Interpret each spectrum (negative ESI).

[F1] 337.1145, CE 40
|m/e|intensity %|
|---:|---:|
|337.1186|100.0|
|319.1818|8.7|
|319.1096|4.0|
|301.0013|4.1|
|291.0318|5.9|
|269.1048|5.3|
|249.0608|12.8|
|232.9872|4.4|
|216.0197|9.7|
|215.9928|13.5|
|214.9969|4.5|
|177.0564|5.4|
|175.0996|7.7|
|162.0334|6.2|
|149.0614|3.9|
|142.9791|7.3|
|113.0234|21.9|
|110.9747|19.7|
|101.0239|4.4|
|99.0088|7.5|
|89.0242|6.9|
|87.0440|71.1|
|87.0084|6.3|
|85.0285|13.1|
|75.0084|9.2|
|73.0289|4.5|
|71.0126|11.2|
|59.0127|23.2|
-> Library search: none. No confident formula. The spectrum may be mixed. RT = 315 s

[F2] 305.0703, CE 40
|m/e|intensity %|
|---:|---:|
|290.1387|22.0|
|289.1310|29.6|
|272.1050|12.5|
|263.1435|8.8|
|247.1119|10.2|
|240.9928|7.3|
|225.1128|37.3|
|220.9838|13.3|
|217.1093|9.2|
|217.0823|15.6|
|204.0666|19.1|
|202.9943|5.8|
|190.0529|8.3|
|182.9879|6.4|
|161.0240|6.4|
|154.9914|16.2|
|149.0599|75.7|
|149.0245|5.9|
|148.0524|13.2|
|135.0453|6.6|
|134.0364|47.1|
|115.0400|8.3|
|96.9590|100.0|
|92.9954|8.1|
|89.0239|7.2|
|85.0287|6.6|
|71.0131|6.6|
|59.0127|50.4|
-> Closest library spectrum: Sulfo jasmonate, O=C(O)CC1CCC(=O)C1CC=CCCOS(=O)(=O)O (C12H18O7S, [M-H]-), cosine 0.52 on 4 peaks; too weak to name it. Candidate ion formulas, none certain: C12H17O7S- (42% of fragment height). Precursor loses SO3 to 225.1128. The spectrum may be mixed. RT = 315 s

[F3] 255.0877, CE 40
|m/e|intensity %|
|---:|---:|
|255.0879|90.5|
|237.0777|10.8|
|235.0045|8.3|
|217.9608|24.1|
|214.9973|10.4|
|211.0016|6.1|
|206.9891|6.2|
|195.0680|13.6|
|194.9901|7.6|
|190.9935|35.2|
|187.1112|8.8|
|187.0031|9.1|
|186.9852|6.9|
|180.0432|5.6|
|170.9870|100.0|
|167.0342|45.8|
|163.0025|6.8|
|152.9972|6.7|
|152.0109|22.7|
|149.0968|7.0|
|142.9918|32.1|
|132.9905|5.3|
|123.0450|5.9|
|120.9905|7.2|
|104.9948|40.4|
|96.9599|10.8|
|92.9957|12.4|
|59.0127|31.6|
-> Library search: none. No confident formula. The spectrum may be mixed. RT = 315 s

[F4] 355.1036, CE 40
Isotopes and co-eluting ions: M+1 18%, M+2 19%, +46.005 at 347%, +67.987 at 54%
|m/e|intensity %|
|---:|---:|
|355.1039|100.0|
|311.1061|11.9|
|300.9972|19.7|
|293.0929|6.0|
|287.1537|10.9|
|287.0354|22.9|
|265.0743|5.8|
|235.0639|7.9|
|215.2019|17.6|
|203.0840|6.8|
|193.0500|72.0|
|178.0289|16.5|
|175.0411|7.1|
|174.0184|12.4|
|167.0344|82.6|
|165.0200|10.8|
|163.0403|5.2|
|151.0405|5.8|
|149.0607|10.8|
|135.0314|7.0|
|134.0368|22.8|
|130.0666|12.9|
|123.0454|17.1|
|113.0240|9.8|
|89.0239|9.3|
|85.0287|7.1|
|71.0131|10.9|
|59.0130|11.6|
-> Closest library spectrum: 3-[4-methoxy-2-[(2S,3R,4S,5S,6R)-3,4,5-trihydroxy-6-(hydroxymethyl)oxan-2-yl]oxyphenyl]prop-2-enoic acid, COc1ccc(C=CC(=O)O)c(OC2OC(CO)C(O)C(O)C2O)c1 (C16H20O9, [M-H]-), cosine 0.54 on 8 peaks; too weak to name it. No confident formula. Precursor loses C6H10O5 to 193.0500. RT = 315 s

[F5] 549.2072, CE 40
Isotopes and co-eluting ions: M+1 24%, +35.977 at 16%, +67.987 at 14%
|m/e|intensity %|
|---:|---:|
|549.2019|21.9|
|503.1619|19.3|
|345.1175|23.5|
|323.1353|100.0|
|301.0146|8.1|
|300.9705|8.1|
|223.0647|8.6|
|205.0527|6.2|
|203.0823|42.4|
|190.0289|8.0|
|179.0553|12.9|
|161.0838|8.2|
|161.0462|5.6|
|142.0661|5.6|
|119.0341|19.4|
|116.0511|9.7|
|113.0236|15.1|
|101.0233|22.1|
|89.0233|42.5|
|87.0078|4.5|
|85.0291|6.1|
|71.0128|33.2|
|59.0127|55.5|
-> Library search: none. No confident formula. Precursor loses C2H6O to 503.1619. RT = 315 s

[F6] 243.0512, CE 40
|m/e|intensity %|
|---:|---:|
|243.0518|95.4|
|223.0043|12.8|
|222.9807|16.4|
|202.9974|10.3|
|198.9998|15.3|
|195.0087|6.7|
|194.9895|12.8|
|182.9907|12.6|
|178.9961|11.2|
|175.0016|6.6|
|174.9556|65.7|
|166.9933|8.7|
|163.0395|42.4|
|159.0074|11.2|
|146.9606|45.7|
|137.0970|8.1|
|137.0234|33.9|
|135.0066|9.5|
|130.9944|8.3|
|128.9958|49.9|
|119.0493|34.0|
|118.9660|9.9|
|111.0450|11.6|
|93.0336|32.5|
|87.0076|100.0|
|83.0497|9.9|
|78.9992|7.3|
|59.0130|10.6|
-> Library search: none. No confident formula. The spectrum may be mixed. RT = 315 s

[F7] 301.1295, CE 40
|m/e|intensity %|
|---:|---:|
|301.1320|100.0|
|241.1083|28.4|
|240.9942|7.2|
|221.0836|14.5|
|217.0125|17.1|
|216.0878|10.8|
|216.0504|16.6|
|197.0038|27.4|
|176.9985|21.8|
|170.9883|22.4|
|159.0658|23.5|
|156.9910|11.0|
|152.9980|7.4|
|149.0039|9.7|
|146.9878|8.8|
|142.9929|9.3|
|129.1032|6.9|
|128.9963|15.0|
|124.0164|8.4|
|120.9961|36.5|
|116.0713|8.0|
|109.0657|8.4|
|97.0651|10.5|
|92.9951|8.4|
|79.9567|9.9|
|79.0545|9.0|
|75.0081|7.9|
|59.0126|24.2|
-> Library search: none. No confident formula. The spectrum may be mixed. RT = 316 s

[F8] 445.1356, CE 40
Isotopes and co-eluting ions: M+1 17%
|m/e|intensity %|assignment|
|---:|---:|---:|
|445.1332|100.0|C19H25O12- (precursor)|
|343.1068|3.1||
|314.0516|1.7||
|301.0948|3.9||
|301.0091|2.2||
|300.9771|2.0||
|269.1056|1.9||
|259.0439|2.4|C10H11O8- (C9H14O4 lost)|
|241.0418|4.4||
|219.1261|3.5||
|213.0382|2.7|C9H9O6-|
|203.0823|12.4||
|161.0464|2.8||
|130.0670|4.0||
|117.0552|2.1|C5H9O3-|
|116.0504|2.5||
|113.0232|15.6|C5H5O3-|
|101.0245|4.7|C4H5O3-|
|99.0087|4.1|C4H3O3-|
|89.0236|3.4|C3H5O3-|
|87.0083|2.2|C3H3O3-|
|85.0284|12.5|C4H5O2-|
|83.0134|2.0|C4H3O2-|
|75.0076|11.0|C2H3O3-|
|73.0286|2.3|C3H5O2-|
|71.0127|13.2|C3H3O2-|
|59.0127|10.5|C2H3O2-|
|57.0338|2.9|C3H5O-|
-> Best ion formula, uncertain: C19H25O12-. A better scan would help confirm this. Estimated probability 0.86. RT = 316 s

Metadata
Organism: Triticum aestivum
Mass spectrometer: Thermo Q Exactive HF-X Orbitrap
This injection: method: negative polarity, C18; strain: Zhengmai 7698; extract: 80% methanol; material: grain; sample source: wheat grains; chromatography: Reversed phase; Thermo Hypersil GOLD C18 (100 x 2.1mm, 1.9um)
Dataset: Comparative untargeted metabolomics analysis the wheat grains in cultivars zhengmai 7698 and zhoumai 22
